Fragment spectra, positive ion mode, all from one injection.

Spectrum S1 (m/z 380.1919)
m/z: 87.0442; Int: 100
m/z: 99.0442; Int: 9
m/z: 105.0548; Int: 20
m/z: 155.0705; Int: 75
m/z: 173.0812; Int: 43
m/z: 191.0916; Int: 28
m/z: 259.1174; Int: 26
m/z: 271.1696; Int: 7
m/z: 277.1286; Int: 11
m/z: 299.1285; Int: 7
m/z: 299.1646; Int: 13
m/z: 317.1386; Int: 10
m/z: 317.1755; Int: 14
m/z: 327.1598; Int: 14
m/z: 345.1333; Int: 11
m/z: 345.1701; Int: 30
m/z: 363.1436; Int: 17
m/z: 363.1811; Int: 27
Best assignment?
[M+NH4]+ of C16H26O9; best candidate, uncertain: CC(O)CC(=O)OC(C)CC(=O)OC(C)CC(=O)OC(C)CC(=O)O. Class: Carboxylic acids and derivatives. (p = 0.68). RT 6.4 min.
Candidates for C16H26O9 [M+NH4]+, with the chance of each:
- 0.68 CC(O)CC(=O)OC(C)CC(=O)OC(C)CC(=O)OC(C)CC(=O)O
- 0.32 none of these
Fragment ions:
- 87.0442: C4H7O2+
- 99.0442: C5H7O2+
- 105.0548: C4H9O3+
- 155.0705: C8H11O3+
- 173.0812: C8H13O4+
- 191.0916: C8H15O5+
- 259.1174: C12H19O6+
- 277.1286: C12H21O7+

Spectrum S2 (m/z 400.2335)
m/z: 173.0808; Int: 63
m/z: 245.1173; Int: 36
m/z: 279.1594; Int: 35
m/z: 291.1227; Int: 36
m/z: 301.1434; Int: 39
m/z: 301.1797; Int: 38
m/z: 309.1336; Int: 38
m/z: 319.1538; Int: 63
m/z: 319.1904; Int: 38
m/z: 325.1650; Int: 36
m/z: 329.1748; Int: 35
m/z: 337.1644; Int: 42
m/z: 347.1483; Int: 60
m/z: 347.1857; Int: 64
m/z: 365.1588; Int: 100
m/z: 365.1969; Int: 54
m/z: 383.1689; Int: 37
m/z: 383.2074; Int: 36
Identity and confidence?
Composition C20H34NO7+; not identified further. (p = 0.91). RT 6.4 min.
Fragment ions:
- 173.0808: C8H13O4+
- 279.1594: C16H23O4+
- 301.1434: C18H21O4+ (loss of C2H13NO3)
- 301.1797: C19H25O3+ (loss of CH9NO4)
- 319.1538: C18H23O5+ (loss of C2H11NO2)
- 319.1904: C19H27O4+ (loss of CH7NO3)
- 325.1650: C17H25O6+ (loss of C3H9NO)
- 329.1748: C20H25O4+ (loss of H9NO3)
- 337.1644: C18H25O6+ (loss of C2H9NO)
- 347.1857: C20H27O5+ (loss of 2 H2O + NH3)
- 365.1969: C20H29O6+ (loss of H2O + NH3)
- 383.2074: C20H31O7+ (loss of NH3)

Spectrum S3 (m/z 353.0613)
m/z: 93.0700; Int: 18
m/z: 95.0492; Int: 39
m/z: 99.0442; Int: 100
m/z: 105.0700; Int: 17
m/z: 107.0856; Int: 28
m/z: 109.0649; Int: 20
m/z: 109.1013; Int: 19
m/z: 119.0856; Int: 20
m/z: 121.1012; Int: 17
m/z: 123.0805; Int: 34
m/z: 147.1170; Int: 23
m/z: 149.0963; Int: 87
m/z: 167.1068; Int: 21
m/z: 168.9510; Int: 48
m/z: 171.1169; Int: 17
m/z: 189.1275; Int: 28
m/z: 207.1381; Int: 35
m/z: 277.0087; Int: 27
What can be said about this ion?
Candidate ion formulas, none certain: C18H18KO3S+ 0.08. Low-mass fragments fit 149.0963 C10H13O+, 147.1170 C11H15+, 123.0805 C8H11O+, 121.1012 C9H13+, 119.0856 C9H11+, 109.1013 C8H13+, 109.0649 C7H9O+, 107.0856 C8H11+, 105.0700 C8H9+, 99.0442 C5H7O2+, 95.0492 C6H7O+, 93.0700 C7H9+. RT 6.4 min.

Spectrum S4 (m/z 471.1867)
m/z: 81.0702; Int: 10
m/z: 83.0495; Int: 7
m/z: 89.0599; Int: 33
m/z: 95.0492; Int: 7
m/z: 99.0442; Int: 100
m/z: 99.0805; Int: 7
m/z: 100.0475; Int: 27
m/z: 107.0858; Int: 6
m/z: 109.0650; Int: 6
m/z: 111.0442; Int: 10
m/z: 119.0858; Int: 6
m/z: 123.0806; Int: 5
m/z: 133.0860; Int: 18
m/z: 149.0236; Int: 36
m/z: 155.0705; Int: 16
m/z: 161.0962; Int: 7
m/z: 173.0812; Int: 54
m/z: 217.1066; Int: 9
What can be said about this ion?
Best ion formula, uncertain: C22H31O11+. (p = 0.57). RT 6.6 min.
Candidates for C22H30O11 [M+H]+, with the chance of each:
- 0.13 C=CC(=O)OCCOCC(COCCOC(=O)C=C)(COC(=O)C=C)OCCOC(=O)C=C
- 0.06 C=CC(=O)OCCC(COC(=O)C=C)(COC(=O)C=C)OCC(CO)(CO)COC(=O)C=C
- 0.06 C=CC(=O)OCC(CO)(CO)COCC(COC(=O)C=C)(COC(=O)C=C)COC(=O)C=C
- 0.75 none of these
Fragment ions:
- 81.0702: C6H9+
- 83.0495: C5H7O+
- 89.0599: C4H9O2+
- 95.0492: C6H7O+
- 99.0442: C5H7O2+
- 99.0805: C6H11O+
- 107.0858: C8H11+
- 109.0650: C7H9O+
- 111.0442: C6H7O2+
- 119.0858: C9H11+
- 123.0806: C8H11O+
- 133.0860: C6H13O3+
- 149.0236: C8H5O3+
- 155.0705: C8H11O3+
- 161.0962: C11H13O+
- 173.0812: C8H13O4+
- 217.1066: C10H17O5+

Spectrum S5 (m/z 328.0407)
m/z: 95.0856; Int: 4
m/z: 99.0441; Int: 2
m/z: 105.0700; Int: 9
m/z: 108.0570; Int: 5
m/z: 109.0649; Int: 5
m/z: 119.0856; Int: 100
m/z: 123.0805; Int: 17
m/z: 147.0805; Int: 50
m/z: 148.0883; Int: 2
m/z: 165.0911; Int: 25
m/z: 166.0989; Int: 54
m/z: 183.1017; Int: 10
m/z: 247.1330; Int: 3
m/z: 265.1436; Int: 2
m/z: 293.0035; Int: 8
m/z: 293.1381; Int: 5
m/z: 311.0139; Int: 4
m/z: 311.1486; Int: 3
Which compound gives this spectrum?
Candidate ion formulas, none certain: C14H15ClNO4S+ 0.37. Low-mass fragments fit 123.0805 C8H11O+, 119.0856 C9H11+, 105.0700 C8H9+. RT 6.8 min.

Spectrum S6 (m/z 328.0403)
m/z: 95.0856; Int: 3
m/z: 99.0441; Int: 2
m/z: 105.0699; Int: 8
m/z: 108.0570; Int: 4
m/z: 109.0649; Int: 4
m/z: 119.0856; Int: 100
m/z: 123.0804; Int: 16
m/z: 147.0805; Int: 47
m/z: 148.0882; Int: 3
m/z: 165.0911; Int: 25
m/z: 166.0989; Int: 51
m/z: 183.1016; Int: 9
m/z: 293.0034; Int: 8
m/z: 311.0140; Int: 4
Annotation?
Candidate ion formulas, none certain: C14H15ClNO4S+ 0.30. Low-mass fragments fit 123.0804 C8H11O+, 119.0856 C9H11+, 105.0699 C8H9+. RT 7.0 min.

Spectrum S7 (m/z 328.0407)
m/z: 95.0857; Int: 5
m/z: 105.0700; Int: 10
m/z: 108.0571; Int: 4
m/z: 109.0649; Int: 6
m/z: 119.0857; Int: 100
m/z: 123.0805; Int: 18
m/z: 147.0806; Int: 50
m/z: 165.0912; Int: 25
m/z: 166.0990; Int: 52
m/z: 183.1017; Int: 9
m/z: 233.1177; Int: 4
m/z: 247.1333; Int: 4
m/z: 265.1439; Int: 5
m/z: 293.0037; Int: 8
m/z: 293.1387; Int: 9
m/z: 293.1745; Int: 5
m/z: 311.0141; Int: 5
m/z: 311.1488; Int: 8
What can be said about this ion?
Candidate ion formulas, none certain: C14H15ClNO4S+ 0.42. Low-mass fragments fit 123.0805 C8H11O+, 119.0857 C9H11+, 109.0649 C7H9O+, 105.0700 C8H9+. RT 7.1 min.

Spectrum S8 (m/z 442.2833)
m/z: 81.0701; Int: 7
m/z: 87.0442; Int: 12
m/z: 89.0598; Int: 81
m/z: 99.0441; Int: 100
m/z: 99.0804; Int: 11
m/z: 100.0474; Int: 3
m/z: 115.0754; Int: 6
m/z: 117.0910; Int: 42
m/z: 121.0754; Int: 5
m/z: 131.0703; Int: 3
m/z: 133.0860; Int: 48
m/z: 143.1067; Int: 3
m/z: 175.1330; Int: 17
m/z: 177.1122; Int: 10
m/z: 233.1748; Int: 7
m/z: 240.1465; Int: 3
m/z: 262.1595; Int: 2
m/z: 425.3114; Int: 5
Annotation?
Candidate ion formulas, none certain: C20H44NO7S+ 0.11. Low-mass fragments fit 133.0860 C6H13O3+, 117.0910 C6H13O2+, 115.0754 C6H11O2+, 99.0804 C6H11O+, 99.0441 C5H7O2+, 89.0598 C4H9O2+, 87.0442 C4H7O2+, 81.0701 C6H9+. RT 7.3 min.

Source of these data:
Source given for the study: environmental samples
MS platform: Q Exactive
Study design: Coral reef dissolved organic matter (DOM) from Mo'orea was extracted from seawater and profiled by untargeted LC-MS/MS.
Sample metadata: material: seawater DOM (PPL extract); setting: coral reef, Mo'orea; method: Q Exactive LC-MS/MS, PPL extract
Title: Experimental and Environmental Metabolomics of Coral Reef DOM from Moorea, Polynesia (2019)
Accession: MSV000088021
